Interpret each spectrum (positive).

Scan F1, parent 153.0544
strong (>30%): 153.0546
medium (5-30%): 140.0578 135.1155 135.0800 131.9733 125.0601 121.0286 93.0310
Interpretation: Composition C8H9O3+; not identified further. Observed at 1.9 min.

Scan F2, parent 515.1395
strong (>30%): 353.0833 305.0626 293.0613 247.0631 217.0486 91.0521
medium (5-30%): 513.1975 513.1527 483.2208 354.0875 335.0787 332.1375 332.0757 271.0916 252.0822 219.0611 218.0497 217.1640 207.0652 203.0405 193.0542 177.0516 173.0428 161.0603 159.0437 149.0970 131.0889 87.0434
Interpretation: Composition C22H27O14+; not identified further. A better scan would help confirm this. Observed at 1.8 min.

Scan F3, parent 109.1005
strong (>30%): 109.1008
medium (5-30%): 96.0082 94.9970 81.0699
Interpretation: Ion formula probably C8H13+. Observed at 1.9 min.

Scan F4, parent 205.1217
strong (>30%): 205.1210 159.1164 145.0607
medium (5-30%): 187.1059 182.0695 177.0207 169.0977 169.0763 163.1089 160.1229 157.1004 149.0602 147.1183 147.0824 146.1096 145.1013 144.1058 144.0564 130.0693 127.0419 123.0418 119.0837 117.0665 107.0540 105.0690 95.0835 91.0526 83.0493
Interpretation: Likely formula C13H16O2 ([M+H]+, ion C13H17O2+). Observed at 1.8 min.
Possible structures for C13H16O2 [M+H]+ (probability): 4,5a,6,9,9a,9b-hexahydro-1H-dibenzofuran-4a-carbaldehyde, O=CC12CC=CCC1C1CC=CCC1O2, p=14%; none of these, p=86%
Fragment ions: 205.1210: precursor; 159.1164: C12H15+ (loss of CH2O2); 157.1004: C12H13+ (loss of CH4O2); 149.0602: C9H9O2+ (loss of C4H8); 145.1013: C11H13+ (loss of C2H4O2); 119.0837: C9H11+ (loss of C4H6O2); 105.0690: C8H9+; 91.0526: C7H7+; 83.0493: C5H7O+

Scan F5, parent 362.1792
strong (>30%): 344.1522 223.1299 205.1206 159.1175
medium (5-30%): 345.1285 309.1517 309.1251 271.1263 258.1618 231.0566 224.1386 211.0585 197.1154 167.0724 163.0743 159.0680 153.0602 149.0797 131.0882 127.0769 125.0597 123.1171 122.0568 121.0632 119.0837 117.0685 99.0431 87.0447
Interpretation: Composition C16H28NO8+; not identified further. A better scan would help confirm this. Observed at 1.8 min.
Fragment ions: 309.1517: C13H25O8+ (loss of C3H3N); 223.1299: C13H19O3+; 205.1206: C13H17O2+; 197.1154: C11H17O3+; 163.0743: C10H11O2+; 159.1175: C12H15+; 149.0797: C6H13O4+; 125.0597: C7H9O2+; 123.1171: C9H15+; 121.0632: C8H9O+; 119.0837: C9H11+; 117.0685: C9H9+; 99.0431: C5H7O2+; 87.0447: C4H7O2+

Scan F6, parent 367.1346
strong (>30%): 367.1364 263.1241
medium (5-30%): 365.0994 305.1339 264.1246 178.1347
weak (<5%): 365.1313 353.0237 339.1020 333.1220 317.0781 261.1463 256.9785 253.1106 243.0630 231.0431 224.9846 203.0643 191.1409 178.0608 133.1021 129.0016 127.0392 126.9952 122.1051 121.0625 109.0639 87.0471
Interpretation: Likely formula C16H24O8 ([M+Na]+, ion C16H24NaO8+). A better scan would help confirm this. Observed at 1.8 min.
Fragment ions: 339.1020: C14H20NaO8+ (loss of C2H4); 305.1339: C15H22NaO5+ (loss of CH2O3); 263.1241: C13H20NaO4+; 261.1463: C14H22NaO3+; 243.0630: C14H11O4+; 133.1021: C10H13+; 129.0016: CH5O7+; 127.0392: C6H7O3+; 121.0625: C6H10NaO+; 109.0639: C7H9O+

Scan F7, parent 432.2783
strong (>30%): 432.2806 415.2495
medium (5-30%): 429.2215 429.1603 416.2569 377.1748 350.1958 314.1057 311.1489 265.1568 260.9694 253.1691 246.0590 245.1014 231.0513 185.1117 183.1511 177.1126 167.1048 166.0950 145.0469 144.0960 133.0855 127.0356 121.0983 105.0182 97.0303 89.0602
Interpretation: [M+NH4]+ of C18H38O10, probably Nonaethylene glycol, OCCOCCOCCOCCOCCOCCOCCOCCOCCO. A better scan would help confirm this. Observed at 2.0 min.
Possible structures for C18H38O10 [M+NH4]+ (probability): Nonaethylene glycol, OCCOCCOCCOCCOCCOCCOCCOCCOCCO, p=81%; none of these, p=19%
Fragment ions: 432.2806: precursor; 415.2495: C18H39O10+ (loss of NH3); 177.1126: C8H17O4+ (*CCOCCOCCOCCO); 167.1048: C10H15O2+; 133.0855: C6H13O3+ (*CCOCCOCCO); 105.0182: C3H5O4+; 89.0602: C4H9O2+ (*CCOCCO)

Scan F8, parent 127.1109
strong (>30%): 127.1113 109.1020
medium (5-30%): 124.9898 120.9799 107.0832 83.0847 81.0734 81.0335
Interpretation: Composition C8H15O+; not identified further. A better scan would help confirm this. Observed at 1.9 min.
Fragment ions: 127.1113: precursor; 109.1020: C8H13+ (loss of H2O); 83.0847: C6H11+ (loss of C2H4O)

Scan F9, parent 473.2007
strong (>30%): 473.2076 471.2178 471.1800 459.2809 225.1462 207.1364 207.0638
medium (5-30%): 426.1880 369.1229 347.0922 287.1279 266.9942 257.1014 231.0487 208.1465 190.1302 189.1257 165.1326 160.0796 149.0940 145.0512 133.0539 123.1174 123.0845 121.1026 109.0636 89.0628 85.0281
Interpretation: Ion formula probably C22H33O11+. Observed at 2.0 min.
Fragment ions: 257.1014: C12H17O6+; 231.0487: C9H11O7+; 225.1462: C13H21O3+; 207.1364: C13H19O2+; 207.0638: C11H11O4+; 189.1257: C13H17O+; 149.0940: C10H13O+; 123.1174: C9H15+; 109.0636: C7H9O+; 85.0281: C4H5O2+

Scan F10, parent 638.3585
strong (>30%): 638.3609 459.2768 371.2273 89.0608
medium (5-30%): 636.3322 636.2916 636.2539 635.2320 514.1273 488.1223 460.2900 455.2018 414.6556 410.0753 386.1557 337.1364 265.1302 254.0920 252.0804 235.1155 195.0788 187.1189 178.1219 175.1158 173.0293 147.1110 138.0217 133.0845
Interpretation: Likely formula C26H52O16 ([M+NH4]+, ion C26H56NO16+). Likely class: Organooxygen compounds. A better scan would help confirm this. Observed at 1.9 min.
Possible structures for C26H52O16 [M+NH4]+ (probability): OCCOCCOCCOCCOCCOCCOCCOCCOCCOCCOC1OC(CO)C(O)C(O)C1O (in silico), p=19%; none of these, p=81%
Fragment ions: 638.3609: precursor; 460.2900: C23H42NO8+; 459.2768: C20H43O11+; 371.2273: C16H35O9+; 252.0804: C19H10N+; 235.1155: C10H19O6+; 195.0788: C14H11O+; 178.1219: C11H16NO+; 173.0293: C3H9O8+; 133.0845: C6H13O3+; 89.0608: C4H9O2+

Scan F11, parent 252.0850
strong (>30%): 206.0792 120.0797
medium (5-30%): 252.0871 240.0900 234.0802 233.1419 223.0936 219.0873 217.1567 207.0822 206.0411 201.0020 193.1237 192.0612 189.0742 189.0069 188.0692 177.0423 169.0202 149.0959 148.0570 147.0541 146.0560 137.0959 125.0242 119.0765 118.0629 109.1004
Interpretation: Likely formula C12H13NO5 ([M+H]+, ion C12H14NO5+). A better scan would help confirm this. Observed at 1.9 min.
Possible structures for C12H13NO5 [M+H]+ (probability): n-carboxyacetyl-d-phenylalanine, O=C(O)CC(=O)NC(Cc1ccccc1)C(=O)O, p=12%; none of these, p=88%
Fragment ions: 252.0871: precursor; 206.0792: C11H12NO3+ (loss of CH2O2); 188.0692: C11H10NO2+ (loss of CH2O2 + H2O); 149.0959: C10H13O+; 137.0959: C9H13O+; 125.0242: C6H5O3+; 120.0797: C8H10N+

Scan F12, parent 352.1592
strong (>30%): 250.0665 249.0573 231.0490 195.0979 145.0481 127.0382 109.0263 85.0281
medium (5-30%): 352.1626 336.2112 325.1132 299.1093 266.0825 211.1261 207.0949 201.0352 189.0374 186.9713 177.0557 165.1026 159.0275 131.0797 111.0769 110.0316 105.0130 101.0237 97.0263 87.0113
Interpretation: Likely formula C14H22O9 ([M+NH4]+, ion C14H26NO9+). A better scan would help confirm this. Observed at 2.0 min.
Fragment ions: 352.1626: precursor; 299.1093: C14H19O7+ (loss of 2 H2O + NH3); 249.0573: C9H13O8+; 189.0374: C7H9O6+; 177.0557: C10H9O3+; 159.0275: C6H7O5+; 145.0481: C6H9O4+; 127.0382: C6H7O3+; 101.0237: C4H5O3+; 85.0281: C4H5O2+

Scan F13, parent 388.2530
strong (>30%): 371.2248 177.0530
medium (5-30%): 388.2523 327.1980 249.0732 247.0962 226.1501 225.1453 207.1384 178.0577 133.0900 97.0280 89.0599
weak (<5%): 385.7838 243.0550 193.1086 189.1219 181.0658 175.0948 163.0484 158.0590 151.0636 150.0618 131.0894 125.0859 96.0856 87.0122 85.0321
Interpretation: [M+NH4]+ of C16H34O9, probably Octaethylene glycol, OCCOCCOCCOCCOCCOCCOCCOCCO. Likely class: Organooxygen compounds. A better scan would help confirm this. Observed at 1.7 min.
Possible structures for C16H34O9 [M+NH4]+ (probability): Octaethylene glycol, OCCOCCOCCOCCOCCOCCOCCOCCO, p=84%; none of these, p=16%
Fragment ions: 388.2523: precursor; 371.2248: C16H35O9+ (loss of NH3); 327.1980: C14H31O8+ (*OCCOCCOCCOCCOCCOCCOCCO); 207.1384: C13H19O2+; 177.0530: C10H9O3+; 175.0948: C8H15O4+; 158.0590: C10H8NO+; 97.0280: C5H5O2+; 89.0599: C4H9O2+ (*CCOCCO)

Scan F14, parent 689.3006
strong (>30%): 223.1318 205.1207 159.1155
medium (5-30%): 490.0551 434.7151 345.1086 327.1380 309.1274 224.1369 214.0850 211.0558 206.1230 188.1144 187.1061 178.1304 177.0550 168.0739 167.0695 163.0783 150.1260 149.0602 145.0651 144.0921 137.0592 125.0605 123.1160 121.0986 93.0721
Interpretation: Ion formula probably C32H49O16+. Observed at 1.8 min.
Fragment ions: 345.1086: C22H17O4+; 327.1380: C23H19O2+; 309.1274: C23H17O+; 223.1318: C13H19O3+; 205.1207: C13H17O2+; 177.0550: C10H9O3+; 167.0695: C9H11O3+; 159.1155: C12H15+; 149.0602: C9H9O2+; 145.0651: C10H9O+; 137.0592: C8H9O2+; 125.0605: C7H9O2+; 123.1160: C9H15+

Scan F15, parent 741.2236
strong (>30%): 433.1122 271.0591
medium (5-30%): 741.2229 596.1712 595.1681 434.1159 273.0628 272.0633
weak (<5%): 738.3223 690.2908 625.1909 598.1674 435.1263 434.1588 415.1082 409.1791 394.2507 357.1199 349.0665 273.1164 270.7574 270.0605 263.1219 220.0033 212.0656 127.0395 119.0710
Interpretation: Likely formula C33H40O19 ([M+H]+, ion C33H41O19+). Observed at 1.9 min.
Fragment ions: 741.2229: precursor; 595.1681: C27H31O15+; 433.1122: C21H21O10+; 271.0591: C15H11O5+

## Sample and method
Organism or sample type: Citrus sinensis
Acquired on: maXis 4G
Study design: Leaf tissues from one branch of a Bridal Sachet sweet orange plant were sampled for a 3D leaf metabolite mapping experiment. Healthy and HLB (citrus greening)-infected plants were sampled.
Extract: ethanol (100%)
Material: leaf
Data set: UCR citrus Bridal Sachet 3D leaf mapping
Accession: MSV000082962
